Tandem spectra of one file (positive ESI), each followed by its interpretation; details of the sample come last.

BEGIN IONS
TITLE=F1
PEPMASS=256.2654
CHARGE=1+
55.0543 5 C4H7+
57.0683 9
71.0862 2 C5H11+ loss of C11H23NO
85.1009 6 C6H13+ loss of C10H21NO
88.0755 12 C4H10NO+ loss of C12H24
88.1110 1
102.0917 20 C5H12NO+ loss of C11H22
112.9711 2
178.0039 3
191.9053 5
196.1418 5
206.0520 4
210.0961 1
212.2411 2
256.2654 100 precursor
END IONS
Likely formula C16H33NO ([M+H]+, ion C16H34NO+). Confidence 0.88. Retention 13.8 min.
Structure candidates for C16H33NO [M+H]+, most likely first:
  Palmitamide, CCCCCCCCCCCCCCCC(N)=O: 0.33
  not listed: 0.67

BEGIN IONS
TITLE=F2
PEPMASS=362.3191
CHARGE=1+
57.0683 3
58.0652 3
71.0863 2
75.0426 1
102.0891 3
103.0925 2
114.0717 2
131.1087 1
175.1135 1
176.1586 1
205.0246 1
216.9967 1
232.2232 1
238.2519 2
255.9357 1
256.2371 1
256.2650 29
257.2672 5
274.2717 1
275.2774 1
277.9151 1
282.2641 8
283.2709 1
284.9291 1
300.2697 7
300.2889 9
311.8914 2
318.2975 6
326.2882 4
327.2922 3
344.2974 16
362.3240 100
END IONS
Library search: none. No formula scored well. Retention 13.8 min.

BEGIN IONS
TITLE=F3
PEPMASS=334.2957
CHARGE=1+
56.0491 1
57.0698 6 C4H9+
58.0722 1
68.0461 1
71.0849 1
86.0614 3 C4H8NO+
95.0870 2
104.0732 1
110.9773 2
116.0505 1
132.0825 3
133.1003 1 C10H13+
136.0352 2
139.0174 1
162.1104 3
166.1082 5 C6H16NO4+ loss of C12H24
178.1223 2
187.0393 1
226.2532 2 C15H32N+ loss of C3H8O4
228.2326 2 C14H30NO+ loss of C4H10O3
242.2499 26 C15H32NO+ loss of C3H8O3
243.0656 1
246.2415 2 C14H32NO2+ loss of C4H8O2
254.2504 1
277.0701 1
285.1348 1
286.2537 4
286.2766 10 C17H36NO2+ loss of CH4O2
288.1458 1
298.2572 6
314.2688 1
316.2352 1
316.2657 8
316.7985 1
334.2966 100 precursor
END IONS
Likely formula C18H39NO4 ([M+H]+, ion C18H40NO4+). This scan alone may not settle the call. Confidence 0.87. Retention 13.9 min.
Structure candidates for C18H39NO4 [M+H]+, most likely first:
  CCCCCCCCCCCC[N+]([O-])(CCO)CCOCCO (in silico): 0.11
  3-[2,3-dihydroxypropyl(dodecyl)amino]propane-1,2-diol, CCCCCCCCCCCCN(CC(O)CO)CC(O)CO: 0.10
  not listed: 0.79

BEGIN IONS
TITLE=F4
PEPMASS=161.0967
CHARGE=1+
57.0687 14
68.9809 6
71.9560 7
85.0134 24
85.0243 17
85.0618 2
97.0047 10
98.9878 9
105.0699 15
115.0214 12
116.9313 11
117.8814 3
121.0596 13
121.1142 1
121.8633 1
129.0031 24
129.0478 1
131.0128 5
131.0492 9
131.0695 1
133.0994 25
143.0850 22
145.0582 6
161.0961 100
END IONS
Ion formula probably C11H13O+. Retention 13.9 min.

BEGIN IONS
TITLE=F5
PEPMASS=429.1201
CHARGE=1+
58.0642 3
72.0814 4
114.0775 3
123.0812 2
140.9858 2
146.0777 4
146.0913 4
149.0200 3
172.1049 2
177.0598 2
193.0505 8 C10H9O4+
205.0389 3
213.0126 3
222.1774 1
231.1381 3
242.1777 1
260.0402 5
279.0054 2
283.0610 1
295.2037 4
301.2944 4
321.2281 4
331.3168 4
337.1304 5
341.0686 14 C18H13O7+ loss of C4H8O2
364.9984 2
365.1382 1
367.0814 4 C20H15O7+ loss of C2H6O2
367.2811 4
369.3864 4
383.1649 4
384.2342 5
385.0921 57 C20H17O8+ loss of C2H4O
412.3658 3
413.8818 2
429.1206 100 precursor
END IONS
Tentatively O=C1OCCOCCOC(=O)c2ccc(cc2)C(=O)OCCOC(=O)c2ccc1cc2 or a related isomer (C22H20O9, [M+H]+). This scan alone may not settle the call. Confidence 0.50. Retention 13.9 min.
Structure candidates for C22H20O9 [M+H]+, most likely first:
  O=C1OCCOCCOC(=O)c2ccc(cc2)C(=O)OCCOC(=O)c2ccc1cc2: 0.29
  O=C1OCCOCCOC(=O)c2cccc(c2)C(=O)OCCOC(=O)c2cccc1c2: 0.13
  O=C1OCCOCCOC(=O)c2ccccc2C(=O)OCCOC(=O)c2ccccc21: 0.03
  not listed: 0.55

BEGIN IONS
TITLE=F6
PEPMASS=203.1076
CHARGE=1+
67.0544 7 C5H7+ loss of C8H8O2
73.0104 11
84.9598 7
85.0989 4
95.0469 3
105.0693 5 C8H9+ loss of C5H6O2
115.0060 6
117.0650 1
121.0582 3
131.0884 6
131.1100 1
133.1012 9 C10H13+ loss of C3H2O2
138.9885 5
144.0552 3
145.0668 22
146.0722 6
147.0824 7
159.0840 8
160.0889 7
160.1116 3
161.0977 100 C11H13O+ loss of C2H2O
173.1031 1
174.0660 5
185.0940 7
203.1099 24
END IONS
Ion formula probably C13H15O2+. This scan alone may not settle the call. Confidence 0.75. Retention 13.9 min.

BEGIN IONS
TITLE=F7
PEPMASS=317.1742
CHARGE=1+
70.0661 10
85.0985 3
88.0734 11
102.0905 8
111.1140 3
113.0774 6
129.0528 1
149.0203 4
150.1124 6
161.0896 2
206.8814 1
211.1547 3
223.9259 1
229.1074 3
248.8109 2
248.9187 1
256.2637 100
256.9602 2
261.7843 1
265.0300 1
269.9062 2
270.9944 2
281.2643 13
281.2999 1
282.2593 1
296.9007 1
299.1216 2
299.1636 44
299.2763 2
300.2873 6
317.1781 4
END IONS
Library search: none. No formula scored well. Neutral losses: H2O to 299.1636. Retention 13.9 min.

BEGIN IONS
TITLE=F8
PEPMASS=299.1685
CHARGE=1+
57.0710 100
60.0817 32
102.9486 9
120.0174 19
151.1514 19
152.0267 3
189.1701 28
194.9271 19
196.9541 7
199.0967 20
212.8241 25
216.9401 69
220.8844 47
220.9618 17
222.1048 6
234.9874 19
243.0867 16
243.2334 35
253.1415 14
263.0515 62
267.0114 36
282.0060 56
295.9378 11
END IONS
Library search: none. No formula scored well. Retention 13.9 min.

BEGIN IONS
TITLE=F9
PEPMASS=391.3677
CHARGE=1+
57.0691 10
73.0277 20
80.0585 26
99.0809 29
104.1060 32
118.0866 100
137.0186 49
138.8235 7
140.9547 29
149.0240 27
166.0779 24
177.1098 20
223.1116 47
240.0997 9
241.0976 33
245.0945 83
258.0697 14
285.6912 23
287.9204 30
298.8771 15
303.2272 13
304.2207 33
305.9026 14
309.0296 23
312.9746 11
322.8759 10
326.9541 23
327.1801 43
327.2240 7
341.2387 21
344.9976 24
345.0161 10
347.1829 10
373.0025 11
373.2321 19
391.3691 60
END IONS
Ion formula probably C23H48N2NaO+. This ion alone may not settle the call. Some main peaks are unassigned, so the spectrum may be mixed. Retention 13.7 min.

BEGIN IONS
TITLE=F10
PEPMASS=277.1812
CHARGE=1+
57.0700 31 C4H9+
84.9592 7
99.1149 1
115.0561 9
149.0232 8 C8H5O3+ loss of C9H20
151.1142 5
159.0770 10
159.1158 4
160.9878 2
163.0722 6
165.1340 1
175.0297 2
177.0911 2
179.1090 6
183.0298 3
183.1147 7
188.0405 7
201.1252 4
206.9499 3
213.1601 3
219.1417 3
221.1123 4
235.1701 100 C15H23O2+ loss of C2H2O
235.2565 3
235.7750 2
240.9307 3
245.0966 4
245.1501 4
259.0690 3
277.1805 73 precursor
END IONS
The ion is C17H25O3+. This scan alone may not settle the call. Confidence 0.94. Retention 13.9 min.

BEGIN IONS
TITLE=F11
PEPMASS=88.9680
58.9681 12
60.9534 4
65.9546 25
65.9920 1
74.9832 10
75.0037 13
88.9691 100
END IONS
Reads as inorganic or metal-containing ion. This scan alone may not settle the call. Confidence 0.61. Retention 13.5 min.

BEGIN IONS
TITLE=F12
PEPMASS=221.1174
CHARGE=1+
57.0713 17
69.0304 3
84.9597 52
87.0438 14 C4H7O2+ loss of C9H10O
88.9502 14
105.0342 100 C7H5O+ loss of C6H12O2
105.0725 6
105.8506 3
108.0311 14
108.0553 1
115.0549 13 C9H7+ loss of C4H10O3
115.0792 2
131.8539 5
145.0602 5
148.0835 15
148.9553 2
161.0977 48 C11H13O+ loss of C2H4O2
161.1338 3
163.0750 35 C10H11O2+ loss of C3H6O
175.1084 11
179.1034 10
181.0531 9
184.9189 5
188.9196 4
189.1498 4
202.9718 6
221.1167 9 precursor
END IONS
Likely formula C13H16O3 ([M+H]+, ion C13H17O3+). Confidence 0.79. Retention 14.0 min.

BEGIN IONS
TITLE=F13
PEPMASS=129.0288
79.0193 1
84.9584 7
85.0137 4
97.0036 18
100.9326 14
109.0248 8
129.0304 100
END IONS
Reads as inorganic or metal-containing ion. This scan alone may not settle the call. Confidence 0.73. Retention 13.8 min.

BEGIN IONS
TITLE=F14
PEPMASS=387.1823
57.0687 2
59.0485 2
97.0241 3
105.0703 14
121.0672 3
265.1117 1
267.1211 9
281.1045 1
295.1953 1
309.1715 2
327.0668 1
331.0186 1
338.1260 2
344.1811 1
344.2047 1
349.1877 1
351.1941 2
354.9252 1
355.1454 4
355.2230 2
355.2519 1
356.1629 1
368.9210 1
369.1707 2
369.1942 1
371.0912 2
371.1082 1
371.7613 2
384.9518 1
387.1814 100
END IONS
Ion formula probably C22H27O6+. Retention 13.9 min.

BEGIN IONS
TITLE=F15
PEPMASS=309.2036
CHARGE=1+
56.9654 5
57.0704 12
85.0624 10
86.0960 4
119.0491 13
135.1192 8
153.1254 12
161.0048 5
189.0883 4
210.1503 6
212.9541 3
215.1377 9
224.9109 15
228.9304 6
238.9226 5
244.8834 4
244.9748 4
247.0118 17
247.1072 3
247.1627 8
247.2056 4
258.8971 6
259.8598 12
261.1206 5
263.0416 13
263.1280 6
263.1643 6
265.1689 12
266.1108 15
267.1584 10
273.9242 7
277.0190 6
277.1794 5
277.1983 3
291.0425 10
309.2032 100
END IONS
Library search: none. No formula scored well. Retention 13.6 min.

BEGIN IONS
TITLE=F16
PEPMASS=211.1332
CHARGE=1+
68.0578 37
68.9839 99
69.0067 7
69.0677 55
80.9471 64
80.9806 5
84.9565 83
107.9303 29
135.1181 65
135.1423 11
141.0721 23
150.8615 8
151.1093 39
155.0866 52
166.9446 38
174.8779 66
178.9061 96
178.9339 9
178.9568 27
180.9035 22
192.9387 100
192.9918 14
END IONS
Ion formula probably C12H19O3+. This spectrum alone may not be enough to confirm it. Some main peaks are unassigned, so the spectrum may be mixed. Retention 13.7 min.

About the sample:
Mass spectrometer: 6545 Q-TOF LC/MS
Run type: pooled QC
Study: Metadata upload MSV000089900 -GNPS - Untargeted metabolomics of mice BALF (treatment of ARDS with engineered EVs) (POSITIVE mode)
Keywords: BALF, Mouse, ARDS, Extracellular vesicles
